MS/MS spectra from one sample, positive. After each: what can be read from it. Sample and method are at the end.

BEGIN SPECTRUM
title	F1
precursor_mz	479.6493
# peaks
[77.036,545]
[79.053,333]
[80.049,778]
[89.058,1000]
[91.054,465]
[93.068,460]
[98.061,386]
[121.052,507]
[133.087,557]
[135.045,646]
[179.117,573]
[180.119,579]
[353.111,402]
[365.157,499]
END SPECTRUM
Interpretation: Unassigned. Retention time: 149 s.

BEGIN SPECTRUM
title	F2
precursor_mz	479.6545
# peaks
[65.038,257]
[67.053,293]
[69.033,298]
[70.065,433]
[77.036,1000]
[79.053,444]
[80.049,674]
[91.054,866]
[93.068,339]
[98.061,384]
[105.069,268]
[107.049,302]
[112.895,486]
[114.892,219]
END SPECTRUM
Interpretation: By mass alone: 107.049 C7H7O+, 70.065 C4H8N+. Commonly read as 70.065 (proline immonium), though other structures fit. Retention time: 149 s.

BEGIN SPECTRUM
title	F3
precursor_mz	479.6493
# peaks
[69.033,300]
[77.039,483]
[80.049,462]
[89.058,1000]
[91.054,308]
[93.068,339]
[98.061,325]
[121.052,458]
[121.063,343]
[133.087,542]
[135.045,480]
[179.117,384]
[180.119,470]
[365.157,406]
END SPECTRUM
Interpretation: Unknown. Retention time: 149 s.

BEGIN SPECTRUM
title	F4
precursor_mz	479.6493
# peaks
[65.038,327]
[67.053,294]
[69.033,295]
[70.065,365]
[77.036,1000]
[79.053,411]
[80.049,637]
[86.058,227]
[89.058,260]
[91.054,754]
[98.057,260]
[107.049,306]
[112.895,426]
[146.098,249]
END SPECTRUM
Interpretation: By mass alone: 107.049 C7H7O+, 70.065 C4H8N+. Commonly read as 70.065 (proline immonium), though other structures fit. Retention time: 149 s.

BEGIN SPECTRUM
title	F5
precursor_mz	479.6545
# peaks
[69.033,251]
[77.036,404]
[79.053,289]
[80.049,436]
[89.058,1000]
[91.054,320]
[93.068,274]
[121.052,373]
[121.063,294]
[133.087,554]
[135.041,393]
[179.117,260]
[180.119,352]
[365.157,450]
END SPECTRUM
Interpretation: Not annotated. Retention time: 150 s.

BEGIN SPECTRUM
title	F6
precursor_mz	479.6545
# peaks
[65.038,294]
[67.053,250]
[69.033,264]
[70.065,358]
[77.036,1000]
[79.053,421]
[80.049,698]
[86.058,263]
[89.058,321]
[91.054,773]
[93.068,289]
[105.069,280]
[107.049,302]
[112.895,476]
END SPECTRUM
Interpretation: By mass alone: 107.049 C7H7O+, 70.065 C4H8N+. Commonly read as 70.065 (proline immonium), though other structures fit. Retention time: 150 s.

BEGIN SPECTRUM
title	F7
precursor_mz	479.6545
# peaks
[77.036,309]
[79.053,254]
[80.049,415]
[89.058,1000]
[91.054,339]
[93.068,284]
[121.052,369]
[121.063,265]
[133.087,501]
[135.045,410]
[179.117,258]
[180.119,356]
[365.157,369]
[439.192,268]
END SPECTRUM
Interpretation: Unknown. Retention time: 150 s.

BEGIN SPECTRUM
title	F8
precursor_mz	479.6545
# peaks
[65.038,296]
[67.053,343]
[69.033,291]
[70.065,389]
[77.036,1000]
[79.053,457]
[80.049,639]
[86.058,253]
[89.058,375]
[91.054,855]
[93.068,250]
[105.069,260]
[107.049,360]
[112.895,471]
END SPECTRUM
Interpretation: By mass alone: 107.049 C7H7O+, 70.065 C4H8N+. Commonly read as 70.065 (proline immonium), though other structures fit. Retention time: 150 s.

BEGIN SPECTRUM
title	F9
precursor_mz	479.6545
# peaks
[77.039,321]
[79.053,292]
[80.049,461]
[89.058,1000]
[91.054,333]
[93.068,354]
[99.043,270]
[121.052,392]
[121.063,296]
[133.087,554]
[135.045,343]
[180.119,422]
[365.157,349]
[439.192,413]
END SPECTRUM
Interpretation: Unknown. Retention time: 151 s.

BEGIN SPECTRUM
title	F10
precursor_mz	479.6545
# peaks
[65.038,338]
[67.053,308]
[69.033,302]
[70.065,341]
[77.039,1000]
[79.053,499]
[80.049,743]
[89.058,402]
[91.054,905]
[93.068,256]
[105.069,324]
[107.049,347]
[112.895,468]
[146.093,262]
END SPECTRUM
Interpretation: By mass alone: 107.049 C7H7O+, 70.065 C4H8N+. Commonly read as 70.065 (proline immonium), though other structures fit. Retention time: 151 s.

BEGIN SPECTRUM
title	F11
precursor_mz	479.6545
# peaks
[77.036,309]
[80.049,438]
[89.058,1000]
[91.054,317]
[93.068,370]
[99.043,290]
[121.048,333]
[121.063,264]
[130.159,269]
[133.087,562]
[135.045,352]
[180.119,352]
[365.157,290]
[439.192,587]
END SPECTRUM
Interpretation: By mass alone: 130.159 C8H20N+. Retention time: 151 s.

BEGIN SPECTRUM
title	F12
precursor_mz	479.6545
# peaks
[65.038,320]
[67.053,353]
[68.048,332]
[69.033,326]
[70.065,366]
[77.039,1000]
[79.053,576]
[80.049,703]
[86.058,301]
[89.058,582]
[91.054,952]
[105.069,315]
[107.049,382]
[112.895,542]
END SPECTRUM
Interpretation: By mass alone: 107.049 C7H7O+, 70.065 C4H8N+. Commonly read as 70.065 (proline immonium), though other structures fit. Retention time: 152 s.

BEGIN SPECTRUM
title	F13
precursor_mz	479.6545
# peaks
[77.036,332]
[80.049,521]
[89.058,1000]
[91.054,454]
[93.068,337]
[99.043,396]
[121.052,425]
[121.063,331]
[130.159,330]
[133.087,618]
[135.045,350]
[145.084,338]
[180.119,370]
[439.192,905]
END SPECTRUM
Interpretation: By mass alone: 130.159 C8H20N+. Retention time: 152 s.

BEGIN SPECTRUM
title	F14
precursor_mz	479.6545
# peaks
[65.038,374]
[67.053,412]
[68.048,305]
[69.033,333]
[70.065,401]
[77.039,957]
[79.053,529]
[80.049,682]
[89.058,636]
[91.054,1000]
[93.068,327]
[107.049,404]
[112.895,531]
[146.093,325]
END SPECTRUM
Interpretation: By mass alone: 107.049 C7H7O+, 70.065 C4H8N+. Commonly read as 70.065 (proline immonium), though other structures fit. Retention time: 152 s.

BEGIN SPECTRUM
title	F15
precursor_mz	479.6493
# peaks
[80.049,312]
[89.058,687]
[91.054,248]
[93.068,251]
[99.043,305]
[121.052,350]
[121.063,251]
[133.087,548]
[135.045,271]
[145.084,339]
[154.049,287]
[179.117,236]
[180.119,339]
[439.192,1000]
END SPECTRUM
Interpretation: No annotation. Retention time: 152 s.

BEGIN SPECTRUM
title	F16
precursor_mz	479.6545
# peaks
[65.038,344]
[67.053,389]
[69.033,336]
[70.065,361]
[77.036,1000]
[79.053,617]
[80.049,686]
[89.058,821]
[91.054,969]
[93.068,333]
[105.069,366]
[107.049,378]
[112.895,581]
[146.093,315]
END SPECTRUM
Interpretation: By mass alone: 107.049 C7H7O+, 70.065 C4H8N+. Commonly read as 70.065 (proline immonium), though other structures fit. Retention time: 153 s.

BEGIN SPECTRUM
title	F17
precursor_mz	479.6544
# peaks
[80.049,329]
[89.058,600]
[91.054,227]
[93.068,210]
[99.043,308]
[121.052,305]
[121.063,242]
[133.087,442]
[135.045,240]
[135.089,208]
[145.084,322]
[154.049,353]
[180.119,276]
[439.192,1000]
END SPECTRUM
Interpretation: Not annotated. Retention time: 153 s.

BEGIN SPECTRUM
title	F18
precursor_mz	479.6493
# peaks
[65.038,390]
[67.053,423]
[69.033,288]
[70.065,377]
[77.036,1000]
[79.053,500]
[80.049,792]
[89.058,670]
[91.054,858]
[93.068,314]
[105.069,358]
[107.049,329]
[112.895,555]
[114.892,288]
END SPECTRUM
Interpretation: By mass alone: 107.049 C7H7O+, 70.065 C4H8N+. Commonly read as 70.065 (proline immonium), though other structures fit. Retention time: 153 s.

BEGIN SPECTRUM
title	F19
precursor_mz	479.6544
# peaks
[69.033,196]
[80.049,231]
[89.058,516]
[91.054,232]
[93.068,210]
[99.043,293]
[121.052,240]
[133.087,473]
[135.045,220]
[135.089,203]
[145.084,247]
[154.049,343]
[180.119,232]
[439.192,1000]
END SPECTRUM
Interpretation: No annotation. Retention time: 153 s.

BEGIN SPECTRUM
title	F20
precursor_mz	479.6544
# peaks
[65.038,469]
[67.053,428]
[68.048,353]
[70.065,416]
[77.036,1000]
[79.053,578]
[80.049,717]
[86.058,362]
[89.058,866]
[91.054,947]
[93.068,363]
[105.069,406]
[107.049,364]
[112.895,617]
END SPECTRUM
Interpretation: By mass alone: 107.049 C7H7O+, 70.065 C4H8N+. Commonly read as 70.065 (proline immonium), though other structures fit. Retention time: 154 s.

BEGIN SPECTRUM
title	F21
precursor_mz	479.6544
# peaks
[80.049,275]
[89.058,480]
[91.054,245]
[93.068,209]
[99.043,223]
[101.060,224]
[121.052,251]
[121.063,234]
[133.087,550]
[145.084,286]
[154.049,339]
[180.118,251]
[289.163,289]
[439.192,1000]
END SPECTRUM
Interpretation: By mass alone: 101.060 C5H9O2+. Retention time: 154 s.

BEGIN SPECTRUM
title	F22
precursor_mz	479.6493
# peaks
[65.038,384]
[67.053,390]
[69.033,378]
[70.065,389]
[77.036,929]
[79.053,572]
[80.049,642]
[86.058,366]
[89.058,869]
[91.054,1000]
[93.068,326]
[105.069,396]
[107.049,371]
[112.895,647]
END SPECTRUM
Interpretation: By mass alone: 107.049 C7H7O+, 70.065 C4H8N+. Commonly read as 70.065 (proline immonium), though other structures fit. Retention time: 154 s.

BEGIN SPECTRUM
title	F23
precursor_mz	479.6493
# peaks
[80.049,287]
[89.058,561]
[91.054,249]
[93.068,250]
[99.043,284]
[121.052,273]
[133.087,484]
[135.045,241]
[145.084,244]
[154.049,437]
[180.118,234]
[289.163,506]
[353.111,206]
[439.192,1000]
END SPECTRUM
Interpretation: No confident match or formula. Retention time: 154 s.

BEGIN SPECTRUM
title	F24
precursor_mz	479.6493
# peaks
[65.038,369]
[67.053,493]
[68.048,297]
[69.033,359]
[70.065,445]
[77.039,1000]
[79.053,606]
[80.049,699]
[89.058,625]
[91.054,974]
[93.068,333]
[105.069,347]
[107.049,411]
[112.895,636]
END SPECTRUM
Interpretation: By mass alone: 107.049 C7H7O+, 70.065 C4H8N+. Commonly read as 70.065 (proline immonium), though other structures fit. Retention time: 155 s.

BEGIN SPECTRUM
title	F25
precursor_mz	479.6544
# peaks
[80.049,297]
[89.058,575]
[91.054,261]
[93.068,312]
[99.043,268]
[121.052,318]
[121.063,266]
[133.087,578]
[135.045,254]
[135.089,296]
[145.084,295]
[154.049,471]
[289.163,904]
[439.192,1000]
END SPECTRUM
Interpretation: Unassigned. Retention time: 155 s.

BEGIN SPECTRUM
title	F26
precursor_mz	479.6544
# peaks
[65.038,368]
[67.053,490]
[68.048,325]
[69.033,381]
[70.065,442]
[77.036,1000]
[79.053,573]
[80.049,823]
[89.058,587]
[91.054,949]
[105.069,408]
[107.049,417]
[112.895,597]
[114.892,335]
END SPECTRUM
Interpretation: By mass alone: 107.049 C7H7O+, 70.065 C4H8N+. Commonly read as 70.065 (proline immonium), though other structures fit. Retention time: 155 s.

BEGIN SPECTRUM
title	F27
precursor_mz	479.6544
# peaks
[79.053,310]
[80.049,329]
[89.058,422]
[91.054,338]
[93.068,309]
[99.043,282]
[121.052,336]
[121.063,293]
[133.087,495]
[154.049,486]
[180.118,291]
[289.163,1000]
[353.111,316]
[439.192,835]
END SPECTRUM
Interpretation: Unassigned. Retention time: 156 s.

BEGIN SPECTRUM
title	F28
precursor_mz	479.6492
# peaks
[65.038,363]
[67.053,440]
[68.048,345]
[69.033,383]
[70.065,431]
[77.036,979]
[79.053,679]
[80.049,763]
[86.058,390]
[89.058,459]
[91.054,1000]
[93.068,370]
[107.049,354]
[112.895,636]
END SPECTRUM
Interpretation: By mass alone: 107.049 C7H7O+, 70.065 C4H8N+. Commonly read as 70.065 (proline immonium), though other structures fit. Retention time: 156 s.

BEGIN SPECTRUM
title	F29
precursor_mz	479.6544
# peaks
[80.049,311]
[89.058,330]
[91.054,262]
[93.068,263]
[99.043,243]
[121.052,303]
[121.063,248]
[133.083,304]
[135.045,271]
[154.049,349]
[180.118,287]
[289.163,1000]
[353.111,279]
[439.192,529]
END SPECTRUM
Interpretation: No annotation. Retention time: 156 s.

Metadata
Species named by the depositors: Water
Method: in-house method, reversed-phase LC-HRMS
Material: drinking water passive sampler extract
